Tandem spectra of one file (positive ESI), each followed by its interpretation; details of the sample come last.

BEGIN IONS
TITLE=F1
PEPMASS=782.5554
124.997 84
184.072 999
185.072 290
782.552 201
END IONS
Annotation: Tentative composition C42H82NNaO8P+. Another ion of the same compound would help confirm this. Eluted at 11.8 min.

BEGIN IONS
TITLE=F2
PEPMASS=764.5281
146.983 225 C4H4O4P+
164.009 43 C4H7NO4P+
184.075 999
185.077 131
186.079 43
339.290 149
340.297 53 C24H38N+
561.491 76
577.524 65
583.472 146
584.476 61
623.508 590
624.511 254
625.513 63
627.535 62 C41H71O4+
707.466 121 C40H68O8P+ (loss of C3H7N)
708.469 47
709.516 53 C41H74O7P+ (loss of C2HNO)
END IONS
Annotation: Tentative composition C43H75NO8P+. A better scan would help confirm this. Eluted at 11.8 min.

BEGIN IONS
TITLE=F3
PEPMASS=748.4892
95.080 70
105.064 56
135.108 63
184.064 999
185.066 51
265.240 49
266.269 80
267.254 76
279.255 82
280.254 63
341.289 70
364.244 114 C21H34NO4+
385.254 784
386.256 235
604.500 52
605.518 597
606.521 259
607.521 78
END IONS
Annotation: Tentative composition C42H71NO8P+. Eluted at 12.2 min.

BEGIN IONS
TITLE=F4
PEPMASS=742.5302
109.100 46 C8H13+
135.115 45 C10H15+
184.071 70
263.233 81 C18H31O+
265.249 78 C18H33O+
306.275 82 C20H36NO+
337.270 49 C21H37O3+
599.495 52
601.512 999 C39H69O4+
602.516 456
603.521 128
605.542 48
END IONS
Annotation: Tentative composition C41H77NO8P+. A better scan would help confirm this. Eluted at 12.3 min.

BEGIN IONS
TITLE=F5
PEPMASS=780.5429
146.979 200
184.071 999
575.497 66
597.479 130
598.482 47
721.468 102 C39H71NaO8P+ (loss of C3H9N)
722.473 49
780.543 131 C42H80NNaO8P+ (precursor)
END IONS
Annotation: Tentative composition C42H80NNaO8P+. Eluted at 12.3 min.

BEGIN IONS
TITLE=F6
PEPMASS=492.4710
97.096 73
142.159 64 C9H20N+
184.077 55
199.145 53 C15H19+
224.235 160 C15H30N+
225.235 48
236.234 999 C16H30N+
237.237 267
238.238 52
241.063 47
254.243 111
255.246 46
256.270 52
257.257 51
264.265 247 C18H34N+
265.267 155
282.277 55 C18H36NO+
341.159 46
END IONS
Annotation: Tentatively the lipid Cer 32:1;O2 (C32H63NO3, [M+H-H2O]+). A better scan would help confirm this. Eluted at 12.3 min.

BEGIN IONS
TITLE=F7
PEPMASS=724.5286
105.069 65 C8H9+
131.083 86 C10H11+
133.100 79 C10H13+
145.100 57 C11H13+
147.116 57 C11H15+
184.074 380
203.179 119 C15H23+
204.183 57
266.285 85 C18H36N+
269.226 76 C20H29+
279.268 191 C19H35O+
330.278 69 C22H36NO+
361.275 999
362.279 191
364.262 329
365.264 85
583.509 82 C39H67O3+
584.512 73 C35H71NO3P+
END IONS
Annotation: The ion is C41H75NO7P+. Likely class: Glycerophospholipids. A better scan would help confirm this. Eluted at 12.4 min.

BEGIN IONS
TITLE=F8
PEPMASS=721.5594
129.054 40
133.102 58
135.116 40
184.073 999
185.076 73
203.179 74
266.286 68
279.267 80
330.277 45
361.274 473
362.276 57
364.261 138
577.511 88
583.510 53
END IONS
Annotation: Tentative formulas, best first: C43H77O8+ 0.38. Eluted at 12.4 min.

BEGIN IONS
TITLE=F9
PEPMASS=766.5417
95.086 53 C7H11+
109.101 49 C8H13+
131.086 47 C10H11+
159.118 44 C12H15+
164.009 57 C4H7NO4P+
184.074 999
185.076 130
186.079 48
201.164 74 C15H21+
203.179 54 C15H23+
265.254 49
330.278 59 C22H36NO+
339.290 204
340.294 59
341.305 178 C21H41O3+
625.521 848 C41H69O4+
626.523 383
627.531 161 C41H71O4+
END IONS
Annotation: Tentative composition C43H77NO8P+. A better scan would help confirm this. Eluted at 12.4 min.

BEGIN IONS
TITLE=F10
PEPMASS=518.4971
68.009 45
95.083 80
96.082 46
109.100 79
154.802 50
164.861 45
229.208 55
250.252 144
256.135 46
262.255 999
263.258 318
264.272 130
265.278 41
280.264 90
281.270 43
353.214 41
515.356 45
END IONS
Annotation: The ion is C34H64NO2+. A better scan would help confirm this. Eluted at 12.4 min.

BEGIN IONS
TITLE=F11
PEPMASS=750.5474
119.084 164 C9H11+
133.103 184
184.074 781
266.285 142 C18H36N+
279.271 195
294.315 102 C20H40N+
361.276 390
362.278 107
364.262 344
365.269 155
385.275 321
387.292 999
388.295 268
390.283 103
605.555 209
606.557 749 C42H72NO+
607.560 205
609.529 168
END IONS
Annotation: Tentative composition C43H77NO7P+. Likely class: Glycerophospholipids. Eluted at 12.4 min.

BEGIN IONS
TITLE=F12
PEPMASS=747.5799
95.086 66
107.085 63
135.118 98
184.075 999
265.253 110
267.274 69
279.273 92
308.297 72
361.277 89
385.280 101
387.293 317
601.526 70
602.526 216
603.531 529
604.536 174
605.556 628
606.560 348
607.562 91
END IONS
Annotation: Mass differences fit C2H8NO4P to 606.560. Low-mass fragments fit 95.086 C7H11+. Eluted at 12.4 min.

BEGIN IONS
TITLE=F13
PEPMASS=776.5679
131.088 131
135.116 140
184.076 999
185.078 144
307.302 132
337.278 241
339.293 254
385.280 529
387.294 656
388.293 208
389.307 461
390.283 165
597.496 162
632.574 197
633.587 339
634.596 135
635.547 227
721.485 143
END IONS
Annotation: Mass differences fit C2H8NO4P to 635.547. Low-mass fragments fit 135.116 C10H15+. Eluted at 12.6 min.

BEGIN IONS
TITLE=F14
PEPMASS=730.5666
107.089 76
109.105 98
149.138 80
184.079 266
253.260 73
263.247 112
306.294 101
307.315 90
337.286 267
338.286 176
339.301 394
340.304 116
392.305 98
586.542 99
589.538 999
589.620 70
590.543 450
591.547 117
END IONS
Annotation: Tentative composition C41H81NO7P+. A better scan would help confirm this. Eluted at 12.7 min.

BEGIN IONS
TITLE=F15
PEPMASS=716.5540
109.109 128
113.140 68
123.119 74
177.100 69
184.082 999
239.244 101
263.246 127
293.294 99
306.291 79
313.289 78 C23H37+
337.290 89 C25H37+
339.304 105 C25H39+
575.527 727
575.609 72
576.529 336
577.542 445
578.549 238 C37H72NO3+
578.654 61
END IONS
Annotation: Tentative composition C40H79NO7P+. Eluted at 12.7 min.

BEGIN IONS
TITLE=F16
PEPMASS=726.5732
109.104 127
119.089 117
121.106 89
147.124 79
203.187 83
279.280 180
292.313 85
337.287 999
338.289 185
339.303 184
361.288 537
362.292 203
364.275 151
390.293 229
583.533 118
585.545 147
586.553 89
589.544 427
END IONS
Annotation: Low-mass fragments fit 147.124 C5H15N4O+. Eluted at 12.7 min.

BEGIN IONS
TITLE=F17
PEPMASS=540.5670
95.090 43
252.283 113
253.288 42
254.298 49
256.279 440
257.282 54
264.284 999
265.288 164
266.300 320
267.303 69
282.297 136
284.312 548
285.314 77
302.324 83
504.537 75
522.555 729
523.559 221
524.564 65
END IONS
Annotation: Tentative composition C35H74NO2+. Some main peaks are unassigned, so the spectrum may be mixed. Eluted at 12.9 min.

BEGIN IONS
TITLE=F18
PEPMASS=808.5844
146.982 999 C4H4O4P+
184.074 745
467.254 47 C25H40O6P+
603.535 246 C39H71O4+
604.538 102
625.517 519
626.520 247
627.525 51
749.510 470 C43H74O8P+ (loss of C3H9N)
750.512 214
751.518 48
808.584 778 C46H83NO8P+ (precursor)
END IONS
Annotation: Tentatively the lipid PC 38:5 (C46H82NO8P, [M+H]+). A better scan would help confirm this. Eluted at 16.3 min.

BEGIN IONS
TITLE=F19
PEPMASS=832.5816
146.981 904 C2H5NaO4P+
184.073 999
341.304 111 C21H41O3+
443.257 69
506.365 69
625.509 68
627.532 146
649.517 846
650.519 370
651.531 113
652.600 133
749.509 71
773.509 473 C43H75NaO8P+ (loss of C3H9N)
774.513 255
775.508 122
776.593 134
808.573 68
832.580 578 C46H84NNaO8P+ (precursor)
END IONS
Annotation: Tentative composition C46H84NNaO8P+. Likely class: Glycerophospholipids. Eluted at 16.3 min.

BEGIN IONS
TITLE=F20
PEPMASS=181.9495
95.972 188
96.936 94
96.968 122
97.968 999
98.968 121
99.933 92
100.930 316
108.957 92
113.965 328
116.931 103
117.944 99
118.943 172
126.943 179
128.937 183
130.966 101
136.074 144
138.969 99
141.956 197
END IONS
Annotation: Likely inorganic or metal-containing ion. Eluted at 16.8 min.

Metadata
Organism: Homo sapiens
Mass spectrometer: maXis
Study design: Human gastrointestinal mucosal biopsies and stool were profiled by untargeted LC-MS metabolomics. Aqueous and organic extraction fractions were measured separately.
Method: organic extract, maXis
Material: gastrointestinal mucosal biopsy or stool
Project: Human dataset
Keywords: Human, Gastrointestinal tract
